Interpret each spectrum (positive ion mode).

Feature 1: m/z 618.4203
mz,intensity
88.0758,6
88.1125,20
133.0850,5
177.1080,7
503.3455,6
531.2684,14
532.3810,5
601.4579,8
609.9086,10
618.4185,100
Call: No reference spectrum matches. No formula scored well. Low-mass fragments fit 88.1125 C5H14N+, 88.0758 C4H10NO+. RT 174 s.

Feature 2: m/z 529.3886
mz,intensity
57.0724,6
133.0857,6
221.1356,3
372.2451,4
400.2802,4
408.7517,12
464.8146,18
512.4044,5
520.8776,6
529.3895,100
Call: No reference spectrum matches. No formula scored well. RT 176 s.

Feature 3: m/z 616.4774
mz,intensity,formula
133.0856,4,
165.0905,2,C10H13O2+
263.1995,3,C17H27O2+
361.3134,2,
403.2328,9,C20H35O8+
487.3298,3,
501.3418,24,C27H49O8+
543.3856,2,
599.4529,23,C34H63O8+
616.4779,100,C34H66NO8+ (precursor)
Call: C34H66NO8+; most likely C34H62O8 as [M+NH4]+. No structure assigned. Likely class: Benzene and substituted derivatives. Confidence 0.82. RT 177 s.

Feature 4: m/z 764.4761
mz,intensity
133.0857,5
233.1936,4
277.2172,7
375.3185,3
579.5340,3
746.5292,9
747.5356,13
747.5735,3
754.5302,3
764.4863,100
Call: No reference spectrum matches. No formula scored well. RT 180 s.

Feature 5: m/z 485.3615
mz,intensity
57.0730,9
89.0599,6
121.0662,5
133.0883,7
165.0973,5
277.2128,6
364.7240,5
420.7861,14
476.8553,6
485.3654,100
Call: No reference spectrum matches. No formula scored well. Low-mass fragments fit 89.0599 C4H9O2+. RT 181 s.

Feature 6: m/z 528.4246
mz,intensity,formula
121.0638,3,
165.0916,5,C10H13O2+
315.1800,23,C16H27O6+
371.2434,9,C20H35O6+
399.2771,10,
413.2899,21,C23H41O6+
427.3072,7,C24H43O6+
455.3313,4,
511.4045,31,
528.4262,100,C30H58NO6+ (precursor)
Call: C30H58NO6+; most likely C30H54O6 as [M+NH4]+. No structure assigned. This scan alone may not settle the call. Confidence 0.89. RT 181 s.

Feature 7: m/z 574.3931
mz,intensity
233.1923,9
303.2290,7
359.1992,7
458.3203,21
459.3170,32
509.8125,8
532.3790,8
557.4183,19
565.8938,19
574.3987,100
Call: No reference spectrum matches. No formula scored well. RT 182 s.

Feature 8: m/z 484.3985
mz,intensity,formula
121.0660,9,
165.0915,12,C10H13O2+
271.1533,61,C14H23O5+
323.2240,16,
327.2119,8,
355.2466,17,C20H35O5+
369.2625,51,C21H37O5+
383.2841,15,
467.3757,31,C28H51O5+
484.4005,100,C28H54NO5+ (precursor)
Call: Ion formula C28H54NO5+; adduct and structure open. This scan alone may not settle the call. Confidence 0.90. RT 189 s.

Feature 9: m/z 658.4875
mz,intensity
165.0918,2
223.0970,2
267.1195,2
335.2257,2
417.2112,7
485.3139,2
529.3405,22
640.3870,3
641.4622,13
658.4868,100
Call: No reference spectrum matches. No formula scored well. Precursor loses NH3 to 641.4622. Low-mass fragments fit 165.0918 C10H13O2+. RT 190 s.

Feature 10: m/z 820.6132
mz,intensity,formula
133.0868,4,
177.1133,4,
259.2062,2,C18H27O+
277.2174,4,C18H29O2+
389.3429,6,C26H45O2+
579.3378,3,C28H51O12+
691.4634,24,C36H67O12+
803.5896,26,C44H83O12+
817.9996,2,
820.6134,100,C44H86NO12+ (precursor)
Call: C44H86NO12+; most likely C44H82O12 as [M+NH4]+. No structure assigned. Confidence 0.80. RT 193 s.
Chance of each structure for C44H82O12 [M+NH4]+: CC(C)(C)CC(C)(C)c1ccc(OCCOCCOCCOCCOCCOCCOCCOCCOCCOCCOCCO)c(C(C)(C)CC(C)(C)C)c1 (in silico): 0.15; none of these: 0.85

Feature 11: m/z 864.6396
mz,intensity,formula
133.0868,3,
177.1134,2,
259.2066,1,C18H27O+
277.2178,2,C18H29O2+
389.3430,4,C26H45O2+
623.3633,1,C30H55O13+
735.4906,13,C38H71O13+
847.6161,17,C46H87O13+
861.8788,1,
864.6403,100,C46H90NO13+ (precursor)
Call: C46H90NO13+; most likely C46H86O13 as [M+NH4]+. No structure assigned. Confidence 0.81. RT 193 s.
Chance of each structure for C46H86O13 [M+NH4]+: CC(C)(C)CC(C)(C)c1ccc(OCCOCCOCCOCCOCCOCCOCCOCCOCCOCCOCCOCCO)c(C(C)(C)CC(C)(C)C)c1 (in silico): 0.19; none of these: 0.81

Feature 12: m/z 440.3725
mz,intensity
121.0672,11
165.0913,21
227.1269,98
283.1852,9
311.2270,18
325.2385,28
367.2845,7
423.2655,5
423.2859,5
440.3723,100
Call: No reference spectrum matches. Tentative formulas, best first: C26H50NO4+ (score 0.74, explains 51%). Top candidate: [M+H]+ of C26H49NO4. Assuming C26H50NO4+: main product ions: 367.2845 C22H39O4+, 325.2385 C19H33O4+, 227.1269 C12H19O4+, 165.0913 C10H13O2+. RT 194 s.

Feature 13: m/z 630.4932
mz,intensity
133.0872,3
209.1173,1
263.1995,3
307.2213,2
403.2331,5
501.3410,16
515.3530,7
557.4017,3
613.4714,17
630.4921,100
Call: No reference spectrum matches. No formula scored well. Precursor loses NH3 to 613.4714. RT 194 s.

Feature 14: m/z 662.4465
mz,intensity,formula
57.0728,1,
121.0648,2,C8H9O+
133.0864,2,C6H13O3+
147.0789,2,
165.0903,3,C10H13O2+
233.1897,5,C16H25O+
277.2175,8,C18H29O2+
597.8708,1,
660.3398,1,
662.4464,100,C34H64NO11+ (precursor)
Call: C34H64NO11+; most likely C34H60O11 as [M+NH4]+. No structure assigned. Confidence 0.88. RT 194 s.
Chance of each structure for C34H60O11 [M+NH4]+: CCCCCCCCc1ccc(OCCOCCOCCOCCOCCOCCOCCOCCOCCC(=O)OC)cc1: 0.41; CCCCCCCCc1ccc(OCCOCCOCCOCCOCCOCCOCCOCCOCCOC(C)=O)cc1: 0.08; CCCCCCCCc1ccc(OCCOCCOCCOCCOCCOCCOCCOCCOCCOCC=O)cc1: 0.04; COC(=O)CCOCCOCCOCCOCCOCCOCCOCCOCCOc1ccc(C(C)(C)CC(C)(C)C)cc1 (in silico): 0.03; none of these: 0.44

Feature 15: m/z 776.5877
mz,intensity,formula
133.0864,6,
177.1127,5,
259.2057,2,C18H27O+
277.2165,6,C18H29O2+
321.2425,2,C20H33O3+
389.3420,8,C26H45O2+
535.3111,7,C26H47O11+
647.4346,39,C34H63O11+
759.5594,35,C42H79O11+
776.5847,100,C42H82NO11+ (precursor)
Call: Ion formula probably C42H82NO11+. Confidence 0.67. RT 195 s.
Chance of each structure for C42H78O11 [M+NH4]+: CC(C)(C)CC(C)(C)c1ccc(OCCOCCOCCOCCOCCOCCOCCOCCOCCOCCO)c(C(C)(C)CC(C)(C)C)c1 (in silico): 0.17; none of these: 0.83

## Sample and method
Source: Rattus norvegicus
Sample: treatment: rest (no exercise); strain: low capacity runner (LCR); method: positive mode; material: isolated skeletal muscle mitochondria (gastrocnemius)
Title: Metabolomics Workbench ST000671 - GNPS - LCR/HCR rat mitochondrial study
Tags: Metabolomics Workbench, ST000671, MS analysis
